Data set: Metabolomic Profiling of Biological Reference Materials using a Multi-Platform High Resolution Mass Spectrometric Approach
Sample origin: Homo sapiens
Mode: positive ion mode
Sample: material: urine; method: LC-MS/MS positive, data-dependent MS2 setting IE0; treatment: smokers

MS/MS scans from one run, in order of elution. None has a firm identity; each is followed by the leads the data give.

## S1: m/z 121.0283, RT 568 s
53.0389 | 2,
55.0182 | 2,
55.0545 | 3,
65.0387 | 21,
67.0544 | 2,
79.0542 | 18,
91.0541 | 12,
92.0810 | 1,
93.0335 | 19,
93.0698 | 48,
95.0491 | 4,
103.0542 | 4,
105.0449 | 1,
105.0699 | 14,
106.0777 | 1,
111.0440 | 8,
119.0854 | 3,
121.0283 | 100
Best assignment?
Neutral losses: CO to 93.0335. The ion is C7H5O2+.

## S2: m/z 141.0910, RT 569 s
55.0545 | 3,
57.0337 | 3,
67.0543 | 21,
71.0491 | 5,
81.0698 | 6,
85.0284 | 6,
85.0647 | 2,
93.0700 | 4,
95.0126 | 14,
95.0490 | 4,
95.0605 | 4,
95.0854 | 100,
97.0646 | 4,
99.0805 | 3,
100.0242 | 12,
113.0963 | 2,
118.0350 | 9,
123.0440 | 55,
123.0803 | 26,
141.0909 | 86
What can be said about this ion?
Neutral losses: H2O to 123.0803, CH2O2 to 95.0854. Ion C8H13O2+, likely [M+H]+ of C8H12O2; structure open.

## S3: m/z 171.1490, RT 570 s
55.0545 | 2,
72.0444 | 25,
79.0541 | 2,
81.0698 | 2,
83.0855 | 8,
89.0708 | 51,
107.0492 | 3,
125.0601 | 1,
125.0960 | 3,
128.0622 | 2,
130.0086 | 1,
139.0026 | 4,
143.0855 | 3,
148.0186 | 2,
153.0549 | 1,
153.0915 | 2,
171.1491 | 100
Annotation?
Ion C9H19N2O+, likely [M+H]+ of C9H18N2O; structure open.
Ranked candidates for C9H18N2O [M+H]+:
  3-Cyclohexyl-1,1-dimethylurea, CN(C)C(=O)NC1CCCCC1, p=0.36
  other, p=0.64

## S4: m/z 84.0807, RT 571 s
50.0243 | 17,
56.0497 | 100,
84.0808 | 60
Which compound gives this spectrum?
Neutral losses: C2H4 to 56.0497. Ion C5H10N+, likely [M+H]+ of C5H9N; structure open. This scan alone may not settle the call.
Ranked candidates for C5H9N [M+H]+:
  Pentanenitrile, CCCCC#N, p=0.31
  2-Methylbutyronitrile, CCC(C)C#N, p=0.05
  other, p=0.64

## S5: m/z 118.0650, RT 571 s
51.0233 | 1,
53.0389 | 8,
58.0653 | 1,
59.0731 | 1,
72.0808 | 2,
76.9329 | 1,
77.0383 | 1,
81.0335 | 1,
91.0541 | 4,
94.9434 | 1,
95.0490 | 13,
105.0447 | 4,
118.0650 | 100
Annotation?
Neutral losses: HCN to 91.0541. Tentative composition C8H8N+. May be an in-source fragment.

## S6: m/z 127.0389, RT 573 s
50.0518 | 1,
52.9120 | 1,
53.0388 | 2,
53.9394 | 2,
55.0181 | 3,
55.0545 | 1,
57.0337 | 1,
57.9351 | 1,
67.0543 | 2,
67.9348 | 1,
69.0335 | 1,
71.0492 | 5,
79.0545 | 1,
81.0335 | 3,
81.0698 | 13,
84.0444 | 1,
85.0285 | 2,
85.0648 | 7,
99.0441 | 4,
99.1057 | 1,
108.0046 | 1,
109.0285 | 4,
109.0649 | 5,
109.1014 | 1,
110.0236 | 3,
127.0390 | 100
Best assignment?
Neutral losses: H2O to 109.0285, CO to 99.0441, CH2O2 to 81.0335, C2H2O3 to 53.0388. The ion is C6H7O3+.

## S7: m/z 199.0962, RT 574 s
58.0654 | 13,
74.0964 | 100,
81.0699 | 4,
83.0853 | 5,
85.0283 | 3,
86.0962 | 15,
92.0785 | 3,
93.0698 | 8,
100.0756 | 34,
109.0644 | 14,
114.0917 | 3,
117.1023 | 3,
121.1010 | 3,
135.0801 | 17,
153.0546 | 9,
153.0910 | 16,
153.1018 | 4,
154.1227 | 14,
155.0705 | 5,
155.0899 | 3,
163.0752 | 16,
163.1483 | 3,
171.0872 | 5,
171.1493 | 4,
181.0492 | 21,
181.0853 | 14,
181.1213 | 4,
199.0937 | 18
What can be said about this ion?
Neutral losses: H2O to 181.0853, 2 H2O to 163.0752, CH2O2 to 153.0910, CH2O2 + H2O to 135.0801. By mass alone: 153.0910 C9H13O2+, 153.0546 C8H9O3+, 135.0801 C9H11O+, 109.0644 C7H9O+, 58.0654 C3H8N+.

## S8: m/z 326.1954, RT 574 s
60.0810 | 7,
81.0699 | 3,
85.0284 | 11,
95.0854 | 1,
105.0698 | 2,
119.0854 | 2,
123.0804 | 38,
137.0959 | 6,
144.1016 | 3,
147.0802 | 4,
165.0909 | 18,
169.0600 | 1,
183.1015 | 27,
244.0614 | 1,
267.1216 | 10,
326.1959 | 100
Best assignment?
Neutral losses: C3H9N to 267.1216. A weak lead: CAR 10:3;O, C17H27NO5, [M+H]+.

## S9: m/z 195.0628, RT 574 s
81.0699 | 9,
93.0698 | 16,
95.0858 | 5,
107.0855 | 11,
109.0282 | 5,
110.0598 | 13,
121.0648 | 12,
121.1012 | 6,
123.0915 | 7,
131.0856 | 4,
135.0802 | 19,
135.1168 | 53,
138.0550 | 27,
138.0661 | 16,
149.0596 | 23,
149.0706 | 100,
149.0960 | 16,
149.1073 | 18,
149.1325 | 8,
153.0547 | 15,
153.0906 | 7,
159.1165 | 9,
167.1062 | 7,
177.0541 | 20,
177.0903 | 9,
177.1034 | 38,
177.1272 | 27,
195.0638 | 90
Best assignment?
Tentative composition C8H12NaO4+. Another ion of the same compound would help confirm this.

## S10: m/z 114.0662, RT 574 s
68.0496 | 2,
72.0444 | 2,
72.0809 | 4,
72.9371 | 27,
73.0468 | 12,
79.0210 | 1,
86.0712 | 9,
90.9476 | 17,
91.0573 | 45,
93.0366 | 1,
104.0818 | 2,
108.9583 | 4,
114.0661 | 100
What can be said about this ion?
Neutral losses: CO to 86.0712. Tentative composition C4H8N3O+. The call may need more than this one scan. Much of the strong signal is not assigned to this ion.

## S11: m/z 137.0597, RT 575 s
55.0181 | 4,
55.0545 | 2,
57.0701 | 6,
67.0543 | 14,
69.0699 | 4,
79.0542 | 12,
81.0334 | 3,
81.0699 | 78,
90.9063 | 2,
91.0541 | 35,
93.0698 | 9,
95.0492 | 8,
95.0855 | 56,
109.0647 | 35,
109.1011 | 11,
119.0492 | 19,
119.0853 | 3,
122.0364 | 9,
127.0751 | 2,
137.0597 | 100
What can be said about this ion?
Neutral losses: H2O to 119.0492, CO to 109.0647, CO2 to 93.0698, CH2O2 to 91.0541. Ion C8H9O2+, likely [M+H]+ of C8H8O2; structure open.

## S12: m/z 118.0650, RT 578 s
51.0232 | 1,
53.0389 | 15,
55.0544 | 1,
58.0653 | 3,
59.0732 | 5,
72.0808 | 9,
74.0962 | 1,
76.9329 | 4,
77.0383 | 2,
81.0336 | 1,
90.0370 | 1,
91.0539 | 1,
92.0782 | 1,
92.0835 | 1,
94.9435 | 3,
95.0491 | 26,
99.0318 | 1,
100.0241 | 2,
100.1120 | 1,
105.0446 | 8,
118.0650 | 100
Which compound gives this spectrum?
The ion is C8H8N+.

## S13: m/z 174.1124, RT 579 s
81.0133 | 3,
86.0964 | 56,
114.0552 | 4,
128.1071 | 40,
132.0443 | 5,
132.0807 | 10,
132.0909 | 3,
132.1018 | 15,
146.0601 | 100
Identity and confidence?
Neutral losses: C2H2O to 132.1018, CH2O2 to 128.1071. Ion C8H16NO3+, likely [M+H]+ of C8H15NO3; structure open. Likely class: Carboxylic acids and derivatives.
Ranked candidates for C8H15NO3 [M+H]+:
  N-acetyl-l-leucine, CC(=O)NC(CC(C)C)C(=O)O, p=0.38
  N-acetyl-d-norleucine, CCCCC(NC(C)=O)C(=O)O, p=0.07
  N-Acetyl-allo-isoleucine, CCC(C)C(NC(C)=O)C(=O)O, p=0.04
  other, p=0.51

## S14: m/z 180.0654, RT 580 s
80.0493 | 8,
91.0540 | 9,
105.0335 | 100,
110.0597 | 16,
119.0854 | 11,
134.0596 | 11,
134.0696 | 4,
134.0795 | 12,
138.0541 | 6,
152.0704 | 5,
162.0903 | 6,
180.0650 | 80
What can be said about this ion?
Neutral losses: CH2O2 to 134.0596, C2H5NO2 to 105.0335. [M+H]+ of C9H9NO3, probably Hippuric acid, O=C(O)CNC(=O)c1ccccc1.
Ranked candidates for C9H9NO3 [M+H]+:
  Hippuric acid, O=C(O)CNC(=O)c1ccccc1, p=0.87
  other, p=0.13

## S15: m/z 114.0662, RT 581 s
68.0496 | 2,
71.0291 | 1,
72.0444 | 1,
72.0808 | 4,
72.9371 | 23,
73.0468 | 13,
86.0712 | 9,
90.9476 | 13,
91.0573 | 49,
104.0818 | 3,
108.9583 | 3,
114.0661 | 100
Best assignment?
Neutral losses: CO to 86.0712. Tentative composition C4H8N3O+. The call may need more than this one scan.

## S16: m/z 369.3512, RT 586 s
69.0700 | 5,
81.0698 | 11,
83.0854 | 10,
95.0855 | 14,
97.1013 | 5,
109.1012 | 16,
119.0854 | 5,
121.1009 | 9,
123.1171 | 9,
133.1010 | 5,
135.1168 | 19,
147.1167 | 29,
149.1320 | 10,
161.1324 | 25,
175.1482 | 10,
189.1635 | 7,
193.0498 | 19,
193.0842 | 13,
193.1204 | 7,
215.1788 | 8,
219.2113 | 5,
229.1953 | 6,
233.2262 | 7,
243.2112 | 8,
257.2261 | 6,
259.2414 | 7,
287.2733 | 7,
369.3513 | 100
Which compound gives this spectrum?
[M+H-2H2O]+ of C27H48O2; a weak lead is 5-beta-cholestan-3-beta,6-beta-diol, CC(C)CCCC(C)C1CCC2C3CC(O)C4CC(O)CCC4(C)C3CCC12C or something close to it.
Ranked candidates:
  Cholesterol, CC(C)CCCC(C)C1CCC2C3CC=C4CC(O)CCC4(C)C3CCC12C as [M+H-H2O]+, p=0.30
  5-beta-cholestan-3-beta,6-beta-diol, CC(C)CCCC(C)C1CCC2C3CC(O)C4CC(O)CCC4(C)C3CCC12C as [M+H-2H2O]+, p=0.05
  other, p=0.65

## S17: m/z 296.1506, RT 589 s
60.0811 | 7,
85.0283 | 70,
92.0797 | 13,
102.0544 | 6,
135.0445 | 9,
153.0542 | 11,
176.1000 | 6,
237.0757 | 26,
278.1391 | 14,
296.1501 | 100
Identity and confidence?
Neutral losses: H2O to 278.1391. By mass alone: 153.0542 C8H9O3+, 102.0544 C4H8NO2+, 85.0283 C4H5O2+, 60.0811 C3H10N+. Commonly read as 85.0283 (the acylcarnitine marker), though other structures fit.

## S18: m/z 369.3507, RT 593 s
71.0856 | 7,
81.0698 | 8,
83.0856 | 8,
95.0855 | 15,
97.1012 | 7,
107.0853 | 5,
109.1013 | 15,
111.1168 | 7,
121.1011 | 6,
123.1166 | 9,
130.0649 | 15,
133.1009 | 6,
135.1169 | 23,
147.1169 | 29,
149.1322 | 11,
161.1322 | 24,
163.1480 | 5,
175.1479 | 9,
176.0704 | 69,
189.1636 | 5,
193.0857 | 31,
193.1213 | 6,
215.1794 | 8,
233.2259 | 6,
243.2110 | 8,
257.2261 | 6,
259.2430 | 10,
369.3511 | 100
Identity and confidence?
The ion is C27H45+. Likely class: Steroids and steroid derivatives.

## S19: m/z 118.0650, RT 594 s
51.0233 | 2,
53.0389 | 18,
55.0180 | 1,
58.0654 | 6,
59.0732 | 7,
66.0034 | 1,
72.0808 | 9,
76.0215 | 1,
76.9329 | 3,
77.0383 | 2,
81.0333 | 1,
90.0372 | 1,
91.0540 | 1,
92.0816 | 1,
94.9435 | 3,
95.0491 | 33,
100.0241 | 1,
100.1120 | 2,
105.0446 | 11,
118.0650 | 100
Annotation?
The ion is C8H8N+.
